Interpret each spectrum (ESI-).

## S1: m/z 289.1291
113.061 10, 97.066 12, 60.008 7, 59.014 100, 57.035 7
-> Best ion formula, uncertain: C13H21O7-. The spectrum may be mixed. tR 673 s. Collision energy 30.
Peaks: 57.035 C3H5O-; 59.014 C2H3O2-; 97.066 C6H9O-; 113.061 C6H9O2-

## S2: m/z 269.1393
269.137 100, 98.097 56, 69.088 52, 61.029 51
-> Ion formula C14H21O5-; adduct and structure open. This scan alone may not settle the call. The spectrum may be mixed. tR 674 s. Collision energy 30.

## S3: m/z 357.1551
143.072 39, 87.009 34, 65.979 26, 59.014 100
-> Ion formula C17H25O8-; adduct and structure open. This scan alone may not settle the call. The spectrum may be mixed. tR 674 s. Collision energy 30.
Peaks: 59.014 C2H3O2-; 87.009 C3H3O3-; 143.072 C7H11O3-

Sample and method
Source: Caenorhabditis elegans
Mass spectrometer: Thermo Orbitrap ID-X Tribrid
Preparation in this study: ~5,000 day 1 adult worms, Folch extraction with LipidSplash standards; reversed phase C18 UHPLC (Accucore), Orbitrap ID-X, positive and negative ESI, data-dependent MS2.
Medium: NGM plates with OP50, 51 mM NaCl
Genotype: wild type
Time: day 1 adult
Material: whole worms (day 1 adults)
Method: negative mode lipidomics, C18
Dataset: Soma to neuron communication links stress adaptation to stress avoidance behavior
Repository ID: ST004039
